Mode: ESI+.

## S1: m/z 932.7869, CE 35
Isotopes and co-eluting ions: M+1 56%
95.0851 (27)[C7H11+] 97.1008 (9)[C7H13+] 107.0850 (13)[C8H11+] 109.1008 (15)[C8H13+] 119.0850 (10)[C9H11+] 121.1008 (12)[C9H13+] 123.1165 (9)[C9H15+] 133.1009 (9) 135.1164 (17)[C10H15+] 139.1114 (10)[C9H15O+] 149.1323 (8)[C11H17+] 161.1320 (6)[C12H17+] 259.2050 (7)[C18H27O+] 261.2205 (9)[C18H29O+] 277.2155 (42)[C18H29O2+] 293.2103 (9)[C18H29O3+] 294.2145 (7) 339.2893 (12)[C21H39O3+] 493.3875 (20)[C30H53O5+] 533.4191 (33)[C33H57O5+] 575.5019 (58)[C37H67O4+] 587.4658 (16)[C37H63O5+] 589.4816 (14)[C37H65O5+] 598.4885 (7) 599.4990 (7) 601.5139 (10) 602.5205 (12) 603.5322 (79)[C39H71O4+] 613.4822 (14) 615.4965 (100)[C39H67O5+] 616.5001 (7) 632.4929 (8) 633.5007 (9) 879.7366 (7) 881.7475 (15)[C56H99NO6+•] 897.7519 (15)[C57H101O7+ (loss of H2O + NH3)]
Call: Best ion formula, uncertain: C57H106NO8+. Elutes at 10.0 min.

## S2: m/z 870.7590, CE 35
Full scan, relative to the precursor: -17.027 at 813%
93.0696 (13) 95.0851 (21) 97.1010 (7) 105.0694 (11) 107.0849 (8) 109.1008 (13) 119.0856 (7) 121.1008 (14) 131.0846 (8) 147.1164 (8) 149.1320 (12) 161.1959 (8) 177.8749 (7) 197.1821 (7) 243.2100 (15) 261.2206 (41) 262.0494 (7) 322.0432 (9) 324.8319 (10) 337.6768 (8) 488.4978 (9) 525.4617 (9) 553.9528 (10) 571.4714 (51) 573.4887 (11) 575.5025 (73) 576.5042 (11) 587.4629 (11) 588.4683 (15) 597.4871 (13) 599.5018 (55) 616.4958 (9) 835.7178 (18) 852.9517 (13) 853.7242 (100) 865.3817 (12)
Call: Small ions: 149.1320 C11H17+, 147.1164 C11H15+, 131.0846 C10H11+, 121.1008 C9H13+, 119.0856 C9H11+, 109.1008 C8H13+, 107.0849 C8H11+, 105.0694 C8H9+, 97.1010 C7H13+, 95.0851 C7H11+, 93.0696 C7H9+. Elutes at 10.1 min.

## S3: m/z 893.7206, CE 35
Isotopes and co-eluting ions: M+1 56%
93.0696 (1)[C7H9+] 95.0851 (1)[C7H11+] 109.1007 (1)[C8H13+] 121.1008 (1)[C9H13+] 135.1165 (1)[C10H15+] 301.2132 (1)[C18H30NaO2+] 319.2237 (2)[C18H32NaO3+] 564.5079 (1) 574.4866 (1) 575.5026 (2)[C37H67O4+] 597.4839 (1) 611.4635 (4) 613.4789 (1) 637.4790 (2)[C39H66NaO5+] 639.4951 (3) 893.7182 (100)[C55H98NaO7+ (precursor)]
Call: Best ion formula, uncertain: C55H98NaO7+. Elutes at 10.1 min.

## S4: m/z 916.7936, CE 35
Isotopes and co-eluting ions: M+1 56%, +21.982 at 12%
93.0695 (17)[C7H9+] 95.0851 (20)[C7H11+] 107.0851 (10)[C8H11+] 109.1009 (7)[C8H13+] 121.1008 (12)[C9H13+] 131.0850 (8)[C10H11+] 133.1007 (8) 135.1164 (10)[C10H15+] 145.1008 (5)[C11H13+] 147.1165 (7)[C11H15+] 149.1319 (9)[C11H17+] 163.1476 (5)[C12H19+] 173.1319 (5)[C13H17+] 175.1476 (6)[C13H19+] 233.2262 (6)[C17H29+] 243.2103 (23)[C18H27+] 261.2207 (71)[C18H29O+] 262.2236 (6) 311.2574 (6)[C19H35O3+] 313.2738 (4)[C19H37O3+] 317.2469 (20)[C21H33O2+] 339.2895 (10)[C21H39O3+] 525.4643 (6)[C36H61O2+] 571.4710 (66)[C37H63O4+] 573.4861 (36)[C37H65O4+] 575.5025 (100)[C37H67O4+] 597.4869 (30) 598.4899 (8) 599.5020 (75)[C39H67O4+] 600.5056 (9) 601.5118 (11) 602.5206 (6) 603.5303 (5) 835.7165 (23)[C55H95O5+ (loss of C2H11NO2)] 853.7256 (69)[C55H97O6+ (loss of C2H9NO)] 881.7484 (40)
Call: Ion C57H106NO7+, likely [M+NH4]+ of C57H102O7; structure open. Likely class: Glycerolipids. (p = 0.87). Elutes at 10.1 min.

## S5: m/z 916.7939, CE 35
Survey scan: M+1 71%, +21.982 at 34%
93.0695 (14)[C7H9+] 95.0852 (16)[C7H11+] 97.1008 (5)[C7H13+] 105.0695 (6)[C8H9+] 107.0852 (10)[C8H11+] 109.1008 (8)[C8H13+] 121.1009 (15)[C9H13+] 123.1163 (6)[C9H15+] 131.0851 (5)[C10H11+] 133.1008 (5) 135.1165 (13)[C10H15+] 145.1005 (6)[C11H13+] 149.1322 (13)[C11H17+] 159.1166 (4)[C12H15+] 161.1319 (5)[C12H17+] 163.1479 (8)[C12H19+] 173.1320 (6)[C13H17+] 177.1633 (4)[C13H21+] 233.2252 (5)[C17H29+] 237.2208 (5)[C16H29O+] 243.2104 (25)[C18H27+] 261.2208 (71)[C18H29O+] 311.2573 (8)[C19H35O3+] 317.2472 (15)[C21H33O2+] 339.2892 (14)[C21H39O3+] 571.4711 (92)[C37H63O4+] 573.4868 (25)[C37H65O4+] 575.5025 (94)[C37H67O4+] 597.4875 (16) 598.4894 (4) 599.5022 (100)[C39H67O4+] 601.5146 (8) 603.5291 (5) 835.7168 (19)[C55H95O5+ (loss of C2H11NO2)] 853.7258 (72)[C55H97O6+ (loss of C2H9NO)] 881.7485 (20)
Call: Ion C57H106NO7+, likely [M+NH4]+ of C57H102O7; structure open. Likely class: Glycerolipids. (p = 0.87). Elutes at 10.0 min.

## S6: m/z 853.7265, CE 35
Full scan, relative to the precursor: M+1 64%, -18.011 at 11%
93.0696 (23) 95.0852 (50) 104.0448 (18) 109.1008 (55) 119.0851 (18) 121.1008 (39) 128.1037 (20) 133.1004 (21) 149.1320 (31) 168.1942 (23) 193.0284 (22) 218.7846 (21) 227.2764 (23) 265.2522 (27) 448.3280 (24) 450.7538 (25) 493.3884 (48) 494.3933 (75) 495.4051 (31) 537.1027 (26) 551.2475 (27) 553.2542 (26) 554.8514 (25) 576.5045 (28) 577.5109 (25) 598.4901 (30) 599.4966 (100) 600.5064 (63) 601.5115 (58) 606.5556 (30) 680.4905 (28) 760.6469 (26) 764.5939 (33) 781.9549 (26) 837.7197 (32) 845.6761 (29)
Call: Best ion formula, uncertain: C55H97O6+. Some main peaks are unassigned, so the spectrum may be mixed. Elutes at 10.1 min.

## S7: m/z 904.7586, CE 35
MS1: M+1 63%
93.0695 (15)[C7H9+] 95.0851 (23)[C7H11+] 97.1008 (7)[C7H13+] 107.0850 (11)[C8H11+] 109.1007 (16)[C8H13+] 119.0851 (8)[C9H11+] 121.1007 (16)[C9H13+] 123.1163 (8)[C9H15+] 135.1164 (11)[C10H15+] 139.1113 (6)[C9H15O+] 147.1162 (8)[C11H15+] 149.1320 (11)[C11H17+] 161.1320 (8)[C12H17+] 163.1475 (8)[C12H19+] 243.2099 (8)[C18H27+] 261.2206 (16)[C18H29O+] 277.2155 (25)[C18H29O2+] 293.2105 (35)[C18H29O3+] 311.2579 (7)[C19H35O3+] 313.2732 (7)[C19H37O3+] 317.2466 (7)[C21H33O2+] 339.2888 (7)[C21H39O3+] 571.4716 (18)[C37H63O4+] 573.4871 (14)[C37H65O4+] 575.5024 (100)[C37H67O4+] 577.5179 (13)[C37H69O4+] 587.4652 (20)[C37H63O5+] 589.4821 (18)[C37H65O5+] 597.4869 (15) 599.5021 (9)[C39H67O4+] 605.4766 (13)[C37H65O6+] 613.4819 (25) 615.4974 (21)[C39H67O5+] 631.4919 (19)[C39H67O6+] 835.7141 (6) 853.7250 (23)
Call: Best ion formula, uncertain: C55H102NO8+. Elutes at 10.1 min.

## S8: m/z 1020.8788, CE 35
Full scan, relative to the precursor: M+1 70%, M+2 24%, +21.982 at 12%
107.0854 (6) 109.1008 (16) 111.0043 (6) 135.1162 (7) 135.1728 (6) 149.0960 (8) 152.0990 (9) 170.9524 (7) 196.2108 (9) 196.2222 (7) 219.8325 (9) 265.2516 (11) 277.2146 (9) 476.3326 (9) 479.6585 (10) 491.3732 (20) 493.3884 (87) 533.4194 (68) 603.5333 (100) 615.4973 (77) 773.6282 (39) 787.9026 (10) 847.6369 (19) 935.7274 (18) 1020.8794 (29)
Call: Small ions: 149.0960 C10H13O+, 135.1162 C10H15+, 109.1008 C8H13+, 107.0854 C8H11+. Elutes at 10.1 min.

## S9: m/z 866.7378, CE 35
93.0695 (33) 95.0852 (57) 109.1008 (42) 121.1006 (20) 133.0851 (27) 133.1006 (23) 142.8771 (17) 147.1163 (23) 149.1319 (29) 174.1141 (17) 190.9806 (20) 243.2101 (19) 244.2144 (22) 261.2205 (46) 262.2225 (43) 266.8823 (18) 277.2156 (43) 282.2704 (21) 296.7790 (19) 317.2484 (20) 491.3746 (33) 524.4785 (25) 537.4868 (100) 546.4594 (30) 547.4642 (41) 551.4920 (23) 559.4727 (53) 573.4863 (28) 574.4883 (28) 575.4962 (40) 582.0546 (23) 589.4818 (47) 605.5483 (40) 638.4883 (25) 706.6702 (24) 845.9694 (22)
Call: Small ions: 149.1319 C11H17+, 147.1163 C11H15+, 121.1006 C9H13+, 109.1008 C8H13+, 95.0852 C7H11+, 93.0695 C7H9+. The spectrum may be mixed. Elutes at 10.1 min.

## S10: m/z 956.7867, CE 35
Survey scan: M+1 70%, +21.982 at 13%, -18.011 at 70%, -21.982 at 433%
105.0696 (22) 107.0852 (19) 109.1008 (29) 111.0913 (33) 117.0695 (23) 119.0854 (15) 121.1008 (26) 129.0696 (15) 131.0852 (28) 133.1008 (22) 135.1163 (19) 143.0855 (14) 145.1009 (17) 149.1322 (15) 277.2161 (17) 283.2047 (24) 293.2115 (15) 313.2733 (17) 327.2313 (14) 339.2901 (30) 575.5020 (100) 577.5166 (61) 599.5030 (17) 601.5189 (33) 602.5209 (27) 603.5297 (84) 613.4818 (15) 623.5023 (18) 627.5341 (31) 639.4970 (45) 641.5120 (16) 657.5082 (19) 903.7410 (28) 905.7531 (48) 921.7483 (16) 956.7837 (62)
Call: Losses from the precursor: H2O + NH3 to 921.7483. Small ions: 149.1322 C11H17+, 145.1009 C11H13+, 143.0855 C11H11+, 135.1163 C10H15+, 131.0852 C10H11+, 129.0696 C10H9+, 121.1008 C9H13+, 119.0854 C9H11+, 117.0695 C9H9+, 111.0913 C6H11N2+, 109.1008 C8H13+, 107.0852 C8H11+, 105.0696 C8H9+. Elutes at 10.1 min.

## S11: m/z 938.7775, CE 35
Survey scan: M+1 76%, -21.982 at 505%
95.0851 (27)[C7H11+] 105.0695 (13)[C8H9+] 107.0851 (12)[C8H11+] 109.1007 (14)[C8H13+] 121.1007 (14)[C9H13+] 131.0850 (17)[C10H11+] 133.1007 (14) 135.1164 (11)[C10H15+] 145.1007 (13)[C11H13+] 149.1321 (9)[C11H17+] 261.2213 (10)[C18H29O+] 285.2208 (15)[C20H29O+] 287.2359 (10)[C20H31O+] 311.2358 (9)[C22H31O+] 335.2185 (29) 336.2222 (17) 339.2893 (21)[C21H39O3+] 549.4861 (9)[C35H65O4+] 573.4868 (9)[C37H65O4+] 575.5018 (25)[C37H67O4+] 576.5056 (10) 577.5136 (14) 599.5020 (45)[C39H67O4+] 601.5177 (56)[C39H69O4+] 611.4658 (12)[C39H63O5+] 613.4832 (11)[C39H65O5+] 621.4869 (27)[C41H65O4+] 623.5014 (18)[C41H67O4+] 625.5152 (10)[C41H69O4+] 647.5016 (15) 649.5181 (10)[C43H69O4+] 655.4891 (20)[C41H67O6+] 656.4937 (52) 850.6492 (16) 903.7410 (100)[C59H99O6+ (loss of H2O + NH3)] 920.7287 (10)
Call: Best ion formula, uncertain: C59H104NO7+. Elutes at 10.1 min.

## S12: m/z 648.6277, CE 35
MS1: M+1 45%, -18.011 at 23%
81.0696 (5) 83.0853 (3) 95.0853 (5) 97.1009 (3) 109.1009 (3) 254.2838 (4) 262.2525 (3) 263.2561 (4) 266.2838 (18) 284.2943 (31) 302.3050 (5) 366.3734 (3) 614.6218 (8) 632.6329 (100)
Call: The ion is C42H82NO3+. Elutes at 10.1 min.

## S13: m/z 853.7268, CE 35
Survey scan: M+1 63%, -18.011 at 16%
93.0695 (5)[C7H9+] 94.8604 (2) 95.0851 (10)[C7H11+] 105.0695 (3)[C8H9+] 107.0852 (4)[C8H11+] 109.1008 (7)[C8H13+] 119.0850 (3)[C9H11+] 121.1007 (5)[C9H13+] 123.1164 (3)[C9H15+] 135.1165 (4)[C10H15+] 145.1008 (3)[C11H13+] 149.1320 (3)[C11H17+] 161.1321 (3)[C12H17+] 173.1319 (3)[C13H17+] 261.2210 (8)[C18H29O+] 277.2159 (3)[C18H29O2+] 278.2194 (2) 311.2573 (2)[C19H35O3+] 339.2895 (4)[C21H39O3+] 497.4361 (3) 515.4442 (3)[C34H59O3+] 523.4713 (8)[C33H63O4+] 524.4753 (17) 525.4661 (3)[C36H61O2+] 546.4605 (5)[C35H62O4+•] 561.4517 (2)[C35H61O5+] 562.4543 (7) 571.4718 (20)[C37H63O4+] 574.4916 (4)[C37H66O4+•] 575.5038 (5)[C37H67O4+] 589.4821 (3)[C37H65O5+] 590.4867 (4)[C37H66O5+•] 597.4860 (6)[C39H65O4+] 599.5029 (20)[C39H67O4+] 835.7181 (5)[C55H95O5+ (loss of H2O)] 853.7264 (100)[C55H97O6+ (precursor)]
Call: Best ion formula, uncertain: C55H97O6+. Elutes at 10.0 min.

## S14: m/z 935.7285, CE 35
95.0854 (4)[C7H11+] 109.1007 (3)[C8H13+] 121.1009 (3)[C9H13+] 247.1300 (3)[C13H20NaO3+] 277.2159 (4)[C18H29O2+] 317.2086 (3)[C18H30NaO3+] 333.2019 (4)[C18H30NaO4+] 335.2184 (8)[C18H32NaO4+] 485.3596 (3) 565.3838 (5)[C34H54NaO5+] 567.4041 (3)[C36H55O5+] 571.3966 (3) 577.5150 (3) 578.5195 (4) 590.4793 (2) 601.5210 (3) 603.5315 (5) 604.5370 (5) 605.5413 (3) 606.5462 (4) 616.5021 (4) 617.5095 (4)[C37H70NaO5+] 618.5143 (13) 623.5010 (3) 653.4729 (7)[C39H66NaO6+] 655.4903 (4) 682.5122 (11) 765.6004 (6) 766.6053 (12) 776.6432 (3) 783.6093 (4) 795.6088 (15) 847.6395 (48)[C52H88NaO7+ (loss of C5H12O)] 917.7180 (45)[C57H98NaO7+ (loss of H2O)] 918.7255 (5) 935.7274 (100)[C57H100NaO8+ (precursor)]
Call: Best ion formula, uncertain: C57H100NaO8+. The spectrum may be mixed. Elutes at 10.1 min.

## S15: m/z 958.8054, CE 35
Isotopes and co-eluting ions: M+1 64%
97.1009 (5)[C7H13+] 105.0695 (5)[C8H9+] 107.0850 (8)[C8H11+] 109.1007 (12)[C8H13+] 121.1007 (9)[C9H13+] 133.1007 (6) 135.1165 (7)[C10H15+] 139.1113 (8)[C9H15O+] 147.1165 (5)[C11H15+] 149.1321 (5)[C11H17+] 161.1320 (7)[C12H17+] 163.1480 (5)[C12H19+] 173.1322 (5)[C13H17+] 259.2051 (8)[C18H27O+] 261.2207 (7)[C18H29O+] 263.2361 (5)[C18H31O+] 265.2520 (7)[C18H33O+] 277.2156 (31)[C18H29O2+] 293.2103 (7)[C18H29O3+] 337.2735 (7)[C21H37O3+] 339.2890 (9)[C21H39O3+] 531.4038 (8)[C33H55O5+] 597.4877 (14)[C39H65O4+] 599.5022 (8)[C39H67O4+] 601.5181 (100)[C39H69O4+] 603.5325 (8)[C39H71O4+] 613.4817 (58)[C39H65O5+] 615.4975 (56)[C39H67O5+] 631.4920 (18)[C39H67O6+] 795.6456 (8) 840.7104 (8) 877.7231 (8)[C57H97O6+ (loss of C2H11NO2)] 879.7384 (8)[C57H99O6+ (loss of C2H9NO2)] 895.7382 (9)[C57H99O7+ (loss of C2H9NO)] 940.7941 (7)[C59H106NO7+ (loss of H2O)] 958.8010 (8)[C59H108NO8+ (precursor)]
Call: Ion C59H108NO8+, likely [M+NH4]+ of C59H104O8; structure open. (p = 0.87). Elutes at 10.1 min.

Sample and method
Species: Homo sapiens
Instrument: Obitrap ID-X Tribrid
Material: tibial bone
Method: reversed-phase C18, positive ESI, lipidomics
Decomposition stage: Fresh
Clinical group: deceased body donor
Time: 2-10 days (fresh, pre-placement)
Title: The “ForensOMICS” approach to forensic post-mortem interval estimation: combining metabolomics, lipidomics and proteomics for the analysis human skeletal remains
